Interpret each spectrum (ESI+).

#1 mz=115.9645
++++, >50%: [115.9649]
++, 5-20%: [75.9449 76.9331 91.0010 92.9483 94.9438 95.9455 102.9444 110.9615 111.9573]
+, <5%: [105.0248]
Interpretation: Reads as inorganic or metal-containing ion. (p = 0.80). Retention 12.5 min.

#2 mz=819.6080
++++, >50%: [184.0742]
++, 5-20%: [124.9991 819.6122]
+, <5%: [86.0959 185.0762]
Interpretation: Probably PC O-40:7, C48H84NO7P, as [M+H]+. What was isolated is the M+1 isotope of that ion. (p = 0.74). Retention 12.8 min.

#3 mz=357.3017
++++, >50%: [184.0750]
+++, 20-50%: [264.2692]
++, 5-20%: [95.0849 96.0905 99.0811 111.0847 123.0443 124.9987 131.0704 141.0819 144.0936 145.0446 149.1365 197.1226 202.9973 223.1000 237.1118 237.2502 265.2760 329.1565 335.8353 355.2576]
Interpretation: Low-mass fragments fit 131.0704 C6H11O3+, 123.0443 C7H7O2+, 99.0811 C6H11O+, 95.0849 C7H11+. Formula: undetermined. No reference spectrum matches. Retention 12.5 min.

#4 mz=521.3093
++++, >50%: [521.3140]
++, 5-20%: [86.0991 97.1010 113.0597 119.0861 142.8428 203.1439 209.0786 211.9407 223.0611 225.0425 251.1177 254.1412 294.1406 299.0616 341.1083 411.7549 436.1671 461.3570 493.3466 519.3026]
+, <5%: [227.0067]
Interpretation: Low-mass fragments fit 119.0861 C9H11+, 97.1010 C7H13+. Formula: undetermined. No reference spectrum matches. Retention 12.8 min.

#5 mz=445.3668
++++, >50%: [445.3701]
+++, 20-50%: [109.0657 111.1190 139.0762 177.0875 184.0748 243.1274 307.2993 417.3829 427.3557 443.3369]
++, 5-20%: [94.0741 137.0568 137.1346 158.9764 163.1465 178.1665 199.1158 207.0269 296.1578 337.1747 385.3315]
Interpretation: Precursor loses H2O to 427.3557. Low-mass fragments fit 139.0762 C8H11O2+. Formula: undetermined. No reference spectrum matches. Retention 12.7 min.

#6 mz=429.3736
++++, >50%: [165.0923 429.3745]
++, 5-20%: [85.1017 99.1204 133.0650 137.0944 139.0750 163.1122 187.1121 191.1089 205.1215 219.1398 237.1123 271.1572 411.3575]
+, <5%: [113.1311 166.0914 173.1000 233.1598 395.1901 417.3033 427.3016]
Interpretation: Ion formula C29H49O2+; adduct and structure open. Retention 12.8 min.

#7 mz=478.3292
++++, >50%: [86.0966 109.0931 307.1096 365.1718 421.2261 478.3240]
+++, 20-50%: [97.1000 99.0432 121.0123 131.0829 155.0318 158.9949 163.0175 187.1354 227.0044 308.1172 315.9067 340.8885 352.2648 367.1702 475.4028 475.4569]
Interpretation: Best ion formula, uncertain: C24H49NO6P+. Retention 12.6 min.

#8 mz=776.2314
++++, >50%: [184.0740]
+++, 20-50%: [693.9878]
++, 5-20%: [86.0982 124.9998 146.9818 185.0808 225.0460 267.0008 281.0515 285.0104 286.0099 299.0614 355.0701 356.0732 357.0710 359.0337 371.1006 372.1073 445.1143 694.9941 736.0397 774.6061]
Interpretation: Reads as siloxane background ion. (p = 0.95). Retention 12.9 min.

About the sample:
Species: Homo sapiens
Mass spectrometer: maXis 4G
Preparation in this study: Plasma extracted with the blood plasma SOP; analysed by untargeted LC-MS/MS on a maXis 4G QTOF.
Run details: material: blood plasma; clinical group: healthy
Study: Nobel twin study blood plasma
Repository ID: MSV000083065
